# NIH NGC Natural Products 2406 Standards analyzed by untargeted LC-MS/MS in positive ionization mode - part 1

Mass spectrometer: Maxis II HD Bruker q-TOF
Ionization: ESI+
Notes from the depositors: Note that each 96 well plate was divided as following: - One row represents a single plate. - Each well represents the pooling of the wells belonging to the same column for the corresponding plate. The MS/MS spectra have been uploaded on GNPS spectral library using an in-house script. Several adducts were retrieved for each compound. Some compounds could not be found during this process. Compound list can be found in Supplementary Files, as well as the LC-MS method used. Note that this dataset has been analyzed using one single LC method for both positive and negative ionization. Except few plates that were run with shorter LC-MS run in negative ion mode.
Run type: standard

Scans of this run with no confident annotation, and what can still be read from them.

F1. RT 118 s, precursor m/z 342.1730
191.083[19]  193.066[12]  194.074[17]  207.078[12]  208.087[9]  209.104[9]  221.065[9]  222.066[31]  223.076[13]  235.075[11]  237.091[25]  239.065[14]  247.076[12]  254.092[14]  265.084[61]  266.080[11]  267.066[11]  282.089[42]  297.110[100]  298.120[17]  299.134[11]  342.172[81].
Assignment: [M]+ of C20H24NO4; a weak lead is COc1cc2c3c(c1O)-c1c(ccc(O)c1OC)CC3[N+](C)(C)CC2 or something close to it. (p = 0.52).
Possible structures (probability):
Magnoflorine, COc1cc2c3c(c1[O-])-c1c(ccc(OC)c1O)CC3[N+](C)(C)CC2 as [M+H]+: 0.30
COc1cc2c3c(c1O)-c1c(ccc(O)c1OC)CC3[N+](C)(C)CC2 as [M]+: 0.09
COc1cc2c(cc1O)CC1c3c(cc(O)c(OC)c3-2)CC[N+]1(C)C as [M]+: 0.06
COc1ccc2c(c1O)-c1c(OC)c(O)cc3c1C(C2)[N+](C)(C)CC3 as [M]+: 0.05
none of these: 0.50
Peaks:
m/z 193.066 C14H9O+ loss of C6H15NO3
m/z 223.076 C15H11O2+ loss of C5H13NO2
m/z 237.091 C16H13O2+ loss of C4H11NO2
m/z 247.076 C17H11O2+ loss of C3H13NO2
m/z 265.084 C17H13O3+ loss of C3H11NO
m/z 297.110 C18H17O4+ loss of C2H7N
m/z 342.172 C20H24NO4+ precursor

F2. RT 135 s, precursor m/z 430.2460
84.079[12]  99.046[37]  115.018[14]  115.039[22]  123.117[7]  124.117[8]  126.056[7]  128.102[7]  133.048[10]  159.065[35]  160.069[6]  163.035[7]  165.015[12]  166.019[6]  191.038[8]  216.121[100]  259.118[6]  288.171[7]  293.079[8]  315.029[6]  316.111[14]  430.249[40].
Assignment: [M+H]+ of C21H35NO8, probably COC(=O)CCC(=O)OCCN1C(C)(C)CC(OC(=O)CCC(=O)OC)CC1(C)C. A better scan would help confirm this. (p = 0.72).
Possible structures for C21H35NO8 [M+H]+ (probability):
COC(=O)CCC(=O)OCCN1C(C)(C)CC(OC(=O)CCC(=O)OC)CC1(C)C: 0.72
none of these: 0.28
Peaks:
m/z 84.079 C5H10N+ tetrahydropyridinium (piperidine type)
m/z 115.039 C5H7O3+ (*C(=O)CCC(=O)OC)
m/z 123.117 C9H15+
m/z 126.056 C6H8NO2+
m/z 133.048 C5H9O4+ (*OC(=O)CCC(=O)OC)
m/z 159.065 C7H11O4+ (*CCOC(=O)CCC(=O)OC)
m/z 216.121 C10H18NO4+
m/z 259.118 C12H19O6+ loss of C9H17NO2

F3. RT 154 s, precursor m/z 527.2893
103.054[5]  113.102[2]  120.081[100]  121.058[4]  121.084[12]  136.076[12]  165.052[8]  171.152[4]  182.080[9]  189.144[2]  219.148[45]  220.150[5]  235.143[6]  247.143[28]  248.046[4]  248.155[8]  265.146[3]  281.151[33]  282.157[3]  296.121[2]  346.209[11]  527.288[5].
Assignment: [M+H]+ of C28H38N4O6; a weak lead is Bilaid B, CC(C)C(NC(=O)C(N)Cc1ccccc1)C(=O)NC(C(=O)NC(Cc1ccc(O)cc1)C(=O)O)C(C)C or something close to it. (p = 0.60).
Possible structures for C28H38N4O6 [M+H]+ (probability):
Bilaid B, CC(C)C(NC(=O)C(N)Cc1ccccc1)C(=O)NC(C(=O)NC(Cc1ccc(O)cc1)C(=O)O)C(C)C: 0.60
none of these: 0.40
Peaks:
m/z 103.054 C8H7+
m/z 120.081 C8H10N+
m/z 136.076 C8H10NO+
m/z 165.052 C4H9N2O5+
m/z 182.080 C9H12NO3+
m/z 219.148 C13H19N2O+
m/z 527.288 C28H39N4O6+ precursor

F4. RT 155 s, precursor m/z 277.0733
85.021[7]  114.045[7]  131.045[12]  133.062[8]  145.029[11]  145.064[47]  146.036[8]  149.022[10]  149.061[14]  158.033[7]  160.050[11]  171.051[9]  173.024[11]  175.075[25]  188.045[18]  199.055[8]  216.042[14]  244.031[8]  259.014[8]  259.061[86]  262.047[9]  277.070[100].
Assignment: Ion formula probably C14H13O6+. (p = 0.80).
Possible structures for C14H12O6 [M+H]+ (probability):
2,6-dimethoxynaphthalene-1,5-dicarboxylic acid, COc1ccc2c(C(=O)O)c(OC)ccc2c1C(=O)O: 0.08
COc1cc2cc(C(=O)O)cc(O)c2c(C=O)c1OC: 0.03
none of these: 0.89
Peaks:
m/z 145.029 C9H5O2+ loss of C5H8O4
m/z 145.064 C10H9O+ loss of C4H4O5
m/z 149.022 C8H5O3+ loss of C6H8O3
m/z 149.061 C9H9O2+ loss of C5H4O4
m/z 175.075 C11H11O2+ loss of C3H2O4
m/z 259.061 C14H11O5+ loss of H2O
m/z 277.070 C14H13O6+ precursor

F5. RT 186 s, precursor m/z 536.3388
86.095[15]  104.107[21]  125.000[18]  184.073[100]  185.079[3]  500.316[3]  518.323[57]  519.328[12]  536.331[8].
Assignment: Ion C26H51NO8P+, likely [M+H]+ of C26H50NO8P; structure open. Class: Glycerophospholipids. (p = 0.81).
Peaks:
m/z 86.095 C5H12N+
m/z 104.107 C5H14NO+
m/z 125.000 C2H6O4P+
m/z 184.073 C5H15NO4P+
m/z 518.323 C26H49NO7P+ loss of H2O
m/z 536.331 C26H51NO8P+ precursor

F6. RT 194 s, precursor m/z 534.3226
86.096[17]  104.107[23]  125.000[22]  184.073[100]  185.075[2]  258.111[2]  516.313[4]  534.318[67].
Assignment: Likely the lipid PC 18:2 (C26H48NO8P, [M+H]+). (p = 0.87).
Peaks:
m/z 86.096 C5H12N+
m/z 104.107 C5H14NO+
m/z 125.000 C2H6O4P+
m/z 184.073 C5H15NO4P+
m/z 534.318 C26H49NO8P+ precursor

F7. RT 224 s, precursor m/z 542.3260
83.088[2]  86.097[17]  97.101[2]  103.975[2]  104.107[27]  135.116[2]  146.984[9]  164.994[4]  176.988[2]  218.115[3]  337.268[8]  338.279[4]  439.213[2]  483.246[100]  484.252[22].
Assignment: Ion C26H50NNaO7P+, likely [M+Na]+ of C26H50NO7P; structure open. Class: Glycerophospholipids. (p = 0.96).
Peaks:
m/z 86.097 C5H12N+
m/z 104.107 C5H14NO+
m/z 483.246 C23H41NaO7P+ loss of C3H9N

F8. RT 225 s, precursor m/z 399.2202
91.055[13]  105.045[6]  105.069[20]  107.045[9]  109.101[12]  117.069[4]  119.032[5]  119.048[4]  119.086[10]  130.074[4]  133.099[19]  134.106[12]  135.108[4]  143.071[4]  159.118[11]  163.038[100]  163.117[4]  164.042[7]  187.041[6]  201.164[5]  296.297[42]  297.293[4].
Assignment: Ion C24H31O5+, likely [M+H]+ of C24H30O5; structure open. Class: Coumarins and derivatives. (p = 0.80).
Peaks:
m/z 91.055 C7H7+
m/z 105.069 C8H9+
m/z 109.101 C8H13+
m/z 117.069 C9H9+
m/z 119.032 C4H7O4+
m/z 119.048 C8H7O+
m/z 119.086 C9H11+
m/z 133.099 C10H13+
m/z 159.118 C12H15+
m/z 163.038 C9H7O3+
m/z 201.164 C15H21+ loss of C9H10O5

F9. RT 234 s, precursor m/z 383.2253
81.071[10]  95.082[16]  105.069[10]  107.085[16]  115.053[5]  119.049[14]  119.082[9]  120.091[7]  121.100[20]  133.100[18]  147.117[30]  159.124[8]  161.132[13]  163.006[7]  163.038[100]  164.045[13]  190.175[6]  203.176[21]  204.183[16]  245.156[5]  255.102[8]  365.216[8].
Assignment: [M+H]+ of C24H30O4; a weak lead is C=C1CCC2C(C)(C)C(O)CCC2(C)C1COc1ccc2ccc(=O)oc2c1 or something close to it. A better scan would help confirm this. (p = 0.56).
Possible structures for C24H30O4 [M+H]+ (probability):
C=C1CCC2C(C)(C)C(O)CCC2(C)C1COc1ccc2ccc(=O)oc2c1: 0.21
Farnesiferol B, C=C1CCC(O)C(C)(C)C1CCC(C)=CCOc1ccc2ccc(=O)oc2c1: 0.11
C=C1CC(C)(C)C2CC(O)CCC2(C)C1COc1ccc2ccc(=O)oc2c1: 0.05
CC1=CC2C(C)(C)CC(O)CC2(C)CC1COc1ccc2ccc(=O)oc2c1: 0.03
CC1=CCC2C(CCC(O)C2(C)C)C1(C)COc1ccc2ccc(=O)oc2c1: 0.03
none of these: 0.57
Peaks:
m/z 81.071 C6H9+
m/z 105.069 C8H9+
m/z 107.085 C8H11+
m/z 115.053 C9H7+
m/z 119.049 C8H7O+
m/z 121.100 C9H13+
m/z 133.100 C10H13+
m/z 147.117 C11H15+
m/z 161.132 C12H17+
m/z 163.038 C9H7O3+
m/z 245.156 C16H21O2+ loss of C8H10O2
m/z 255.102 C16H15O3+ loss of C8H16O

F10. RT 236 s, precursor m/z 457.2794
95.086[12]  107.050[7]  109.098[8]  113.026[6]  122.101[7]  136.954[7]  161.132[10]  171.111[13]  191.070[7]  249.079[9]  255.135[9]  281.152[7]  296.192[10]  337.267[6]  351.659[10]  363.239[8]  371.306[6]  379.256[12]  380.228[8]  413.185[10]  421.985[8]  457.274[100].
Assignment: Ion formula probably C22H42NaO8+. Another ion of the same compound would help confirm this.

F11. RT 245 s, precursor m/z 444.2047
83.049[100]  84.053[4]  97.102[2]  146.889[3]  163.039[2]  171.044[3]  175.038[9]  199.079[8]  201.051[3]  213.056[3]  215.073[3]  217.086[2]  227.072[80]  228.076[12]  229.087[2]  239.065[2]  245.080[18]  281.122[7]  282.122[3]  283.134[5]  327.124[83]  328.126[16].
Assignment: Ion formula probably C24H30NO7+. A better scan would help confirm this. (p = 0.81).
Possible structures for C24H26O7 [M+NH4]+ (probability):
CC=C(C)C(=O)OC1c2c(ccc3ccc(=O)oc23)OC(C)(C)C1OC(=O)C(C)=CC: 0.07
CC(C)=CC(=O)OC1c2c(ccc3ccc(=O)oc23)OC(C)(C)C1OC(=O)C=C(C)C: 0.03
none of these: 0.90
Peaks:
m/z 83.049 C5H7O+
m/z 175.038 C10H7O3+
m/z 199.079 C6H15O7+
m/z 227.072 C14H11O3+
m/z 245.080 C14H13O4+ loss of C10H17NO3
m/z 283.134 C18H19O3+ loss of C6H11NO4
m/z 327.124 C19H19O5+ loss of C5H11NO2

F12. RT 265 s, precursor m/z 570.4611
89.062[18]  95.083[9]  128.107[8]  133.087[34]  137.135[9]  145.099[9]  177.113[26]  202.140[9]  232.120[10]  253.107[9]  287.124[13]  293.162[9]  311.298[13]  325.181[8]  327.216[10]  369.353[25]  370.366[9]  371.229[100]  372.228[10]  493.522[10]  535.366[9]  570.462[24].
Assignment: Ion C29H64NO9+, likely [M+NH4]+ of C29H60O9; structure open. Class: Organooxygen compounds. A better scan would help confirm this. (p = 0.86).
Possible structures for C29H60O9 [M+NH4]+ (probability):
CCCCCCCCCCCC(C)OCCOCCOCCOCCOCCOCCOCCOCCO: 0.21
CCCCCCCCCCCCCOCCOCCOCCOCCOCCOCCOCCOCCO: 0.11
CCCCCCCCCCC(CC)OCCOCCOCCOCCOCCOCCOCCOCCO (in silico): 0.03
CCCCCCC(CCCCCC)OCCOCCOCCOCCOCCOCCOCCOCCO (in silico): 0.03
none of these: 0.62
Peaks:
m/z 133.087 C6H13O3+
m/z 177.113 C8H17O4+
m/z 232.120 C10H18NO5+
m/z 311.298 C20H39O2+
m/z 371.229 C16H35O9+ loss of C13H29N
m/z 570.462 C29H64NO9+ precursor

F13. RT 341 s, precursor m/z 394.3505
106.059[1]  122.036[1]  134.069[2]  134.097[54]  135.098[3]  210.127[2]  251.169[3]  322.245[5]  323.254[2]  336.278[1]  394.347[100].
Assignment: Likely DODPA, CC(C)(C)CC(C)(C)c1ccc(Nc2ccc(C(C)(C)CC(C)(C)C)cc2)cc1 or a close isomer (C28H43N, [M+H]+). (p = 0.71).
Possible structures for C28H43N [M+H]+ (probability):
DODPA, CC(C)(C)CC(C)(C)c1ccc(Nc2ccc(C(C)(C)CC(C)(C)C)cc2)cc1: 0.46
CC(CCc1ccccn1)C1CCC2C3CCC4CCCCC4(C)C3CCC12C (in silico): 0.03
none of these: 0.51
Peaks:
m/z 134.097 C9H12N+
m/z 394.347 C28H44N+ precursor

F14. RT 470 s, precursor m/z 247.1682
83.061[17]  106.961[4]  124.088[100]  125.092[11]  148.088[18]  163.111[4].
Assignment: Ion formula probably C12H19N6+. (p = 0.74).
Peaks:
m/z 83.061 C4H7N2+ loss of C8H12N4
m/z 124.088 C6H10N3+ loss of C6H9N3
m/z 148.088 C8H10N3+ loss of C4H9N3

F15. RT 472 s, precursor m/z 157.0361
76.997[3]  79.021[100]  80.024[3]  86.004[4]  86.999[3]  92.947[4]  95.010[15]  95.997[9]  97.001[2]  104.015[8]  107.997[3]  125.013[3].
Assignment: Ion formula probably C4H13O2S2+. A better scan would help confirm this. (p = 0.88).
Peaks:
m/z 79.021 C2H7OS+ loss of C2H6OS

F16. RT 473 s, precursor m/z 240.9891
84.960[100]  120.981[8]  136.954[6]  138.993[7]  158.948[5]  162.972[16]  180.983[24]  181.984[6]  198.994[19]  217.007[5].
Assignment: Reads as inorganic or metal-containing ion. (p = 0.80)

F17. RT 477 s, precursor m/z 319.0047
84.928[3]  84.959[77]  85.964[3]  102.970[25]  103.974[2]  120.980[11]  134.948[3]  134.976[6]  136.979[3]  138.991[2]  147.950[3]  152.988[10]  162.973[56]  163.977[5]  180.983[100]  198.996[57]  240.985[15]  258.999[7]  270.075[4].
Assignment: Reads as inorganic or metal-containing ion. (p = 0.80)
